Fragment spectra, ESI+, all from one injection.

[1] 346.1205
346.1198:100[C17H17FN3O4+ precursor] 217.0399:45 328.1073:34 137.0583:34[C6H7N3O+•] 287.0706:19 163.0733:15[C8H9N3O+•] 258.0672:13 105.0345:11 133.0683:10 121.0637:9[C6H7N3+•] 286.0598:8 216.0366:8 293.1767:7 99.0437:7[C5H7O2+] 218.0468:7 209.1182:7 344.2071:7 203.1059:6
What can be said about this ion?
Tentatively 3-oxociprofloxacin, O=C1CN(c2cc3c(cc2F)c(=O)c(C(=O)O)cn3C2CC2)CCN1 (C17H16FN3O4, [M+H]+). Confidence 0.68. Elutes at 183 s.
Candidates for C17H16FN3O4 [M+H]+, with the chance of each: 3-oxociprofloxacin, O=C1CN(c2cc3c(cc2F)c(=O)c(C(=O)O)cn3C2CC2)CCN1: 0.68 | something else: 0.32

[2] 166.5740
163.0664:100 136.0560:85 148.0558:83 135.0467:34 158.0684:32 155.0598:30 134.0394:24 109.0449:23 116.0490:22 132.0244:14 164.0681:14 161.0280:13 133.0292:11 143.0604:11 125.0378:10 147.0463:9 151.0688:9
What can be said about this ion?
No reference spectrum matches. Formula: undetermined. Elutes at 166 s.

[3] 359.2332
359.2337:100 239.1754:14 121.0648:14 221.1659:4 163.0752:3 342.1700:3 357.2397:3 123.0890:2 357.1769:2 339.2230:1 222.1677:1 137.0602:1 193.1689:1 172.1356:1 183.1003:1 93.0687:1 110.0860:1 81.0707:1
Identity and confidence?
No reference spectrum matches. Candidate ion formulas, none certain: C21H31N2O3+ 0.35. By mass alone: 137.0602 C8H9O2+, 121.0648 C8H9O+. Elutes at 183 s.

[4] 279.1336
136.0757:100[C8H10NO+ (C6H9NO3 lost)] 116.0708:57[C5H10NO2+ (C9H9NO2 lost)] 119.0483:15[C8H7O+ (C6H12N2O3 lost)] 91.0539:12[C7H7+ (C7H12N2O4 lost)] 260.1490:9 137.0794:8 214.1451:6 251.0812:5 232.1564:4
Annotation?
[M+H]+ of C14H18N2O4; a weak lead is tyrosyl-proline, NC(Cc1ccc(O)cc1)C(=O)N1CCCC1C(=O)O or something close to it. Class: Carboxylic acids and derivatives. This scan alone may not settle the call. Confidence 0.69. Elutes at 153 s.
Candidates for C14H18N2O4 [M+H]+, with the chance of each: tyrosyl-proline, NC(Cc1ccc(O)cc1)C(=O)N1CCCC1C(=O)O: 0.35 | something else: 0.65

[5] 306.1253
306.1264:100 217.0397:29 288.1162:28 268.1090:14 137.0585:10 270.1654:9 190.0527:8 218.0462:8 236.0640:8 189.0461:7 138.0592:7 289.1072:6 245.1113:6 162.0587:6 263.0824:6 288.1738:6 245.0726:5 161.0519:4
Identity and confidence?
Best ion formula, uncertain: C15H17FN3O3+. Elutes at 165 s.

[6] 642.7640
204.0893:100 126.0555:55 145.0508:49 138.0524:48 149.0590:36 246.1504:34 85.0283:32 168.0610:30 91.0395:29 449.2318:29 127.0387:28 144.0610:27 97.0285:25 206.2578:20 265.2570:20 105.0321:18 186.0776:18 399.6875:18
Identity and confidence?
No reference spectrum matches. Formula: undetermined. By mass alone: 145.0508 C7H5N4+, 126.0555 C6H8NO2+, 97.0285 C5H5O2+, 91.0395 C3H7O3+, 85.0283 C4H5O2+. Elutes at 149 s.

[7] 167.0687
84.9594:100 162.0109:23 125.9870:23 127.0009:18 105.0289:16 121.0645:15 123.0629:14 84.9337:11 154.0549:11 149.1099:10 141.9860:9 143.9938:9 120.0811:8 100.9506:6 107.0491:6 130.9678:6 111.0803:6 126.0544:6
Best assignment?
Likely inorganic or metal-containing ion. This scan alone may not settle the call. Confidence 0.69. Elutes at 142 s.

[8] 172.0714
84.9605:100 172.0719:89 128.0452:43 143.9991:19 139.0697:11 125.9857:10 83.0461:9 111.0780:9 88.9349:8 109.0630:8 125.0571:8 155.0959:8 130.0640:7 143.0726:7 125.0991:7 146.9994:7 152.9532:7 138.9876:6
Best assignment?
Best ion formula, uncertain: C6H10N3O3+. This spectrum alone may not be enough to confirm it. Elutes at 105 s.

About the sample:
Source: Homo sapiens
Instrument: maXis
Recent antibiotic use: <1 week
Extract: ethanol extraction
Material: stool
Title: CMI - UVA Fecal Metabolomics 10.11.2018
Tags: CMI, GNPS, Fecal, Metabolomics
